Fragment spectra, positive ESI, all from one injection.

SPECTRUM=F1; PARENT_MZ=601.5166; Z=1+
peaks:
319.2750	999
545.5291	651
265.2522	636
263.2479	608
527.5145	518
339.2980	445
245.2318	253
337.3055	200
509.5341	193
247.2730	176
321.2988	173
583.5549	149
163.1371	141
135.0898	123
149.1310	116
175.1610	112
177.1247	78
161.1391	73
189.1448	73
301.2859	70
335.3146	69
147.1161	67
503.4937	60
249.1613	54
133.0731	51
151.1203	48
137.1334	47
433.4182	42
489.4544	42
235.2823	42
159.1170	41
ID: Ion formula probably C39H69O4+. RT 27.7 min.

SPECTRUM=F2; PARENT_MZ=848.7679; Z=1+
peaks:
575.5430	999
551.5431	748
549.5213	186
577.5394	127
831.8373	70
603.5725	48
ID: Composition C53H102NO6+; not identified further. A better scan would help confirm this. RT 27.8 min.

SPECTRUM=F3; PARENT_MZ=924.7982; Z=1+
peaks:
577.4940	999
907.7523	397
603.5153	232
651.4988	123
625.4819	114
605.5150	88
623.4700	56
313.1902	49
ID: Composition C59H106NO6+; not identified further. A better scan would help confirm this. RT 27.8 min.

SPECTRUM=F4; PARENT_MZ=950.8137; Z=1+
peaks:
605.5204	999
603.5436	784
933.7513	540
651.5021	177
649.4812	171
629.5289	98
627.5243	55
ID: Composition C61H108NO6+; not identified further. RT 27.8 min.

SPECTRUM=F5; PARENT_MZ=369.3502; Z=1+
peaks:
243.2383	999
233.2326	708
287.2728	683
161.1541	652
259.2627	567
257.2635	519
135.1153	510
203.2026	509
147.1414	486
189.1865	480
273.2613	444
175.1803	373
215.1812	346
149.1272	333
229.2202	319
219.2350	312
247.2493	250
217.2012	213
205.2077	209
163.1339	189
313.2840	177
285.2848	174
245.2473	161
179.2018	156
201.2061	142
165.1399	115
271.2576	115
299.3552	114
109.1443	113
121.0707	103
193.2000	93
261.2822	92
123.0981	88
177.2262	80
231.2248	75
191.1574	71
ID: Composition C27H45+; not identified further. A better scan would help confirm this. Much of the strong signal is not assigned to this ion. RT 27.8 min.

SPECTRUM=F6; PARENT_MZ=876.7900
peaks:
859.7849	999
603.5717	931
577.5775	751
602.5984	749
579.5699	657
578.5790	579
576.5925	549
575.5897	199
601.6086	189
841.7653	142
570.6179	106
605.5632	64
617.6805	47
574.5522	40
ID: Ion formula probably C55H104NO6+. The selected precursor is its M+2 isotope peak. RT 27.8 min.

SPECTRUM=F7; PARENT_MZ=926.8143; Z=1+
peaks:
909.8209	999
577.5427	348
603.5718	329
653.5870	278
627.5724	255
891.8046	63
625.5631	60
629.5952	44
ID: Ion formula probably C59H108NO6+. A better scan would help confirm this. RT 27.9 min.
Fragment ions: 603.5718 = C40H75O3+; 627.5724 = C42H75O3+; 653.5870 = C44H77O3+

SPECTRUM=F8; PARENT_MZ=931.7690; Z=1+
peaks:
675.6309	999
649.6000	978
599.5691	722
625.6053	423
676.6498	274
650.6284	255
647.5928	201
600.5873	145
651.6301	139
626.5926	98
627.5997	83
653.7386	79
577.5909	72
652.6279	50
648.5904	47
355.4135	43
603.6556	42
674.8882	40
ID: Composition C59H104NaO6+; not identified further. A better scan would help confirm this. RT 28.0 min.

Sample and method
Sample origin: Homo sapiens
Instrument: LTQ Velos ETD
Study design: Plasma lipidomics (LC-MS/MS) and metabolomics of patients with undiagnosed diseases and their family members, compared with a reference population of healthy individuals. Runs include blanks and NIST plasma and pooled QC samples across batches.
Material: blood plasma
Method: LC-MS/MS lipidomics, positive mode
Clinical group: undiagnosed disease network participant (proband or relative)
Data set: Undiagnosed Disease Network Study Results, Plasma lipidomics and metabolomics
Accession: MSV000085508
